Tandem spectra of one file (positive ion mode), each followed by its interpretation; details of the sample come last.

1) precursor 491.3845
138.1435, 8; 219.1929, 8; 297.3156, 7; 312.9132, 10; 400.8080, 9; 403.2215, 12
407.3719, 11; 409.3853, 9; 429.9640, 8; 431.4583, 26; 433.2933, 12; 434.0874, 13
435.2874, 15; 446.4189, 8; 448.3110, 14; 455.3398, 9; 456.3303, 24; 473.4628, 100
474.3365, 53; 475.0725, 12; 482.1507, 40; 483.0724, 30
Tentative composition C29H51N2O4+. This scan alone may not settle the call. Much of the strong signal is not assigned to this ion. It comes off at 37.8 min.

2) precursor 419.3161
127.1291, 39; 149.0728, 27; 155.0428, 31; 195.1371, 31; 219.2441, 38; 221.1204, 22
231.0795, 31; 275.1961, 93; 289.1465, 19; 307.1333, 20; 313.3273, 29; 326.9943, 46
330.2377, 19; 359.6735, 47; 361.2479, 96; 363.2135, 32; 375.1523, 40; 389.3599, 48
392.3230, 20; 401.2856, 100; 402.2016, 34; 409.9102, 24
Tentative composition C26H43O4+. This scan alone may not settle the call. It comes off at 37.8 min.

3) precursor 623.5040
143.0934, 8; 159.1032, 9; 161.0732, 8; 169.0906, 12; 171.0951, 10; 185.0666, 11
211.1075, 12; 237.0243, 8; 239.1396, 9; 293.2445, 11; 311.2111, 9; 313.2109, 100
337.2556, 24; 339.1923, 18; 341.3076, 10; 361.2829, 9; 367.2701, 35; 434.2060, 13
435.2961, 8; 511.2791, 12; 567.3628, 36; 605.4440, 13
Ion formula C41H67O4+; adduct and structure open. This scan alone may not settle the call. It comes off at 37.8 min.

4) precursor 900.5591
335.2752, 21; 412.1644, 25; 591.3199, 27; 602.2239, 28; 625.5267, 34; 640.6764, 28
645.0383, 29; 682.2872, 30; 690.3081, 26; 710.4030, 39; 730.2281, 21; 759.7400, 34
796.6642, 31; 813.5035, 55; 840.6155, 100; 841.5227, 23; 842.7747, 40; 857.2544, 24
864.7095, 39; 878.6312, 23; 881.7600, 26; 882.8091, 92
Tentative composition C47H83NO13P+. This ion alone may not settle the call. It comes off at 37.8 min.

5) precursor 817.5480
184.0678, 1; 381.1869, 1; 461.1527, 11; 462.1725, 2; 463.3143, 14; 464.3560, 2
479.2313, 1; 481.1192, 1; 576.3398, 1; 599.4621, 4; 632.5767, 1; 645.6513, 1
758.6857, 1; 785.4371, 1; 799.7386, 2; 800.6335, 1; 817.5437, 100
Tentative composition C48H73N4O7+. This ion alone may not settle the call. It comes off at 37.9 min.

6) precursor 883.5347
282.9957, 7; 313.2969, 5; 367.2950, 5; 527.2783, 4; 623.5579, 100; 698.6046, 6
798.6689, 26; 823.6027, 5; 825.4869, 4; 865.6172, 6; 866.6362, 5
Likely the lipid PI 38:6 (C47H79O13P, [M+H]+). This scan alone may not settle the call. It comes off at 38.0 min.

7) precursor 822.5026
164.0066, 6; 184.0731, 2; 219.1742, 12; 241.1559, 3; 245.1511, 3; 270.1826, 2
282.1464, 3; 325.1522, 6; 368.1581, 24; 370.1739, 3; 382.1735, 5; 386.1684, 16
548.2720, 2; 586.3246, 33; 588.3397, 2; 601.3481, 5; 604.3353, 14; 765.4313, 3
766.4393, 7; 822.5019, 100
Neutral losses: C4H8 to 766.4393. C48H69N3NaO7+; most likely C48H69N3O7 as [M+Na]+. No structure assigned. It comes off at 38.0 min.
Structure candidates for C48H69N3O7 [M+Na]+, most likely first: CC(C)(C)c1cc(Cn2c(=O)n(Cc3cc(C(C)(C)C)c(O)c(C(C)(C)C)c3)c(=O)n(Cc3cc(C(C)(C)C)c(O)c(C(C)(C)CO)c3)c2=O)cc(C(C)(C)C)c1O (in silico): 7% | CC(C)(C)c1cc(Cn2c(=O)n(Cc3cc(C(C)(C)C)c(O)c(C(C)(C)C)c3)c(=O)n(C(O)c3cc(C(C)(C)C)c(O)c(C(C)(C)C)c3)c2=O)cc(C(C)(C)C)c1O (in silico): 4% | CC(C)(C)c1cc(Cn2c(=O)n(Cc3cc(C(C)(C)C)c(O)c(C(C)(C)C)c3)c(=O)n(Cc3cc(C(C)(C)C)c(O)c(C(C)(C)C)c3O)c2=O)cc(C(C)(C)C)c1O (in silico): 4% | not listed: 85%

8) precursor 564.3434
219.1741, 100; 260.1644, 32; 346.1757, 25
Candidate ion formulas, none certain: C33H46N3O5+ 0.27. It comes off at 38.1 min.

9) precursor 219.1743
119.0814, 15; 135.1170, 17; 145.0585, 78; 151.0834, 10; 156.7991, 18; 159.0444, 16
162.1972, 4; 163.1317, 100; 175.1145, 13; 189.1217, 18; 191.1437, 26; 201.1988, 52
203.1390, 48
Neutral losses: C2H4 to 191.1437. Tentative composition C15H23O+. This spectrum alone may not be enough to confirm it. Much of the strong signal is not assigned to this ion. It comes off at 38.2 min.

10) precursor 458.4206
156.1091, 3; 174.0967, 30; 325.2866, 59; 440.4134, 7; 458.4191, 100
Ion formula C27H56NO4+; adduct and structure open. This scan alone may not settle the call. It comes off at 38.3 min.

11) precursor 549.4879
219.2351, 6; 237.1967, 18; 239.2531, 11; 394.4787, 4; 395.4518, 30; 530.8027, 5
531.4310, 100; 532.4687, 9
Ion formula C35H65O4+; adduct and structure open. This scan alone may not settle the call. Much of the strong signal is not assigned to this ion. It comes off at 38.3 min.

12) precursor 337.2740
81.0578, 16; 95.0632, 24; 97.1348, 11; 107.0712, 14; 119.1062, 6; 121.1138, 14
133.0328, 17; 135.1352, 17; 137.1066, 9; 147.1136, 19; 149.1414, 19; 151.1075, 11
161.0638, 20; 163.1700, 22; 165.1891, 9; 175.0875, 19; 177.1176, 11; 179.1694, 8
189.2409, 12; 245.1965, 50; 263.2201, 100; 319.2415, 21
Ion formula C21H37O3+; adduct and structure open. This scan alone may not settle the call. Much of the strong signal is not assigned to this ion. It comes off at 38.3 min.

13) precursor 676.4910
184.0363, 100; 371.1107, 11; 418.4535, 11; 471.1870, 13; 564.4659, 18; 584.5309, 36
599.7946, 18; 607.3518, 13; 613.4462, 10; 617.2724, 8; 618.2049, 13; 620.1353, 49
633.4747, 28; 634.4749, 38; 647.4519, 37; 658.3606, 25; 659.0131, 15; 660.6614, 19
Likely the lipid PC 28:1 (C36H70NO8P, [M+H]+). It comes off at 38.4 min.

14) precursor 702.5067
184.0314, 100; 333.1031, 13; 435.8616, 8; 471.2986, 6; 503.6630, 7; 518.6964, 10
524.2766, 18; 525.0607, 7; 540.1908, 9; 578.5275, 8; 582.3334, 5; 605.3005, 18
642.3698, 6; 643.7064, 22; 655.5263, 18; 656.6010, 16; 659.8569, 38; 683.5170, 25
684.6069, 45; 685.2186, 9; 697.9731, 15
Tentative composition C38H73NO8P+. It comes off at 38.4 min.

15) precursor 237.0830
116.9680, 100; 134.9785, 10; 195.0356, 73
Probably not a sample metabolite as such: calcium adduct ion, CaC8H21O3S+. It comes off at 38.5 min.

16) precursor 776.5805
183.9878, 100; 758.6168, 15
C42H83NO9P+; most likely C42H82NO9P as [M+H]+. No structure assigned. This scan alone may not settle the call. It comes off at 38.5 min.

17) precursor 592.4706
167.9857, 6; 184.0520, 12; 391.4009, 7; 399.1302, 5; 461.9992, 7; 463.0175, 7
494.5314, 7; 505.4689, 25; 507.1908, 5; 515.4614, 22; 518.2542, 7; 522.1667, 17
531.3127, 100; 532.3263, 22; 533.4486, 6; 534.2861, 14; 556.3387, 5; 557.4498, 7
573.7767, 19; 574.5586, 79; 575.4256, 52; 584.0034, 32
Ion formula C32H67NO6P+; adduct and structure open. This scan alone may not settle the call. It comes off at 38.6 min.

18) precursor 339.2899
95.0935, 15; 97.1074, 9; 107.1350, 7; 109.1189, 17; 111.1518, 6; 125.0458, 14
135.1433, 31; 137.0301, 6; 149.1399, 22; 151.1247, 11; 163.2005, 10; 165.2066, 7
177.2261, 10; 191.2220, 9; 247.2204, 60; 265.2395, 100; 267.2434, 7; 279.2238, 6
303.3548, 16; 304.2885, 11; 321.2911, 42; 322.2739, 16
Ion formula C21H39O3+; adduct and structure open. This scan alone may not settle the call. It comes off at 38.8 min.

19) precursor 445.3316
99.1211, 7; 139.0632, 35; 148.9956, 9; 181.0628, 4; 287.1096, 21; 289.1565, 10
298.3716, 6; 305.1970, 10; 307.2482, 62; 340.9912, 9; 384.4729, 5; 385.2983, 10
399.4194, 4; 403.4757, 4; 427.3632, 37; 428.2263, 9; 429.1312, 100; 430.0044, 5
Tentative composition C28H45O4+. This scan alone may not settle the call. Much of the strong signal is not assigned to this ion. It comes off at 38.8 min.

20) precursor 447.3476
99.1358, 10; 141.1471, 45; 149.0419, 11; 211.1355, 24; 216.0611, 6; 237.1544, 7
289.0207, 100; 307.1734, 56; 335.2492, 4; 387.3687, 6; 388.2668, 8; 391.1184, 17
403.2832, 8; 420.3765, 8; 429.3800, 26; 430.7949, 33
Tentative composition C28H47O4+. This scan alone may not settle the call. Much of the strong signal is not assigned to this ion. It comes off at 38.8 min.

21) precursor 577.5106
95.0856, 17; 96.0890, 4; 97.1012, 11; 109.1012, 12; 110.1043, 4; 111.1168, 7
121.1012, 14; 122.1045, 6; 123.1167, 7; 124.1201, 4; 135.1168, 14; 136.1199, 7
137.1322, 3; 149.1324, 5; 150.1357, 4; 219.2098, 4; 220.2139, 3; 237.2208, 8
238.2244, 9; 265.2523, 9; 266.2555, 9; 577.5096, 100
By mass alone: 135.1168 C10H15+, 121.1012 C9H13+, 95.0856 C7H11+. It comes off at 38.8 min.

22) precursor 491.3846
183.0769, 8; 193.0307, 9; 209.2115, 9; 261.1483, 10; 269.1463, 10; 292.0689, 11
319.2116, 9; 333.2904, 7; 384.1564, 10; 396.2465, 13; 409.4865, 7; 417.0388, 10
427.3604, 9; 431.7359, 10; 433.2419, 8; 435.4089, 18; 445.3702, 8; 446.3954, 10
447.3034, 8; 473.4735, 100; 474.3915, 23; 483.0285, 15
Tentative composition C29H51N2O4+. This scan alone may not settle the call. Much of the strong signal is not assigned to this ion. It comes off at 38.9 min.

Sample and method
Sample origin: Homo sapiens
Acquired on: LTQ Orbitrap Velos
This injection: method: lipidomics LC-MS/MS, positive mode, C18 column, LTQ Orbitrap Velos; time: 12 h; extract: MPLEx chloroform/methanol, organic phase (lipids); treatment: mock infection; material: cultured lung cells, lipid extract; strain: Calu-3
Study: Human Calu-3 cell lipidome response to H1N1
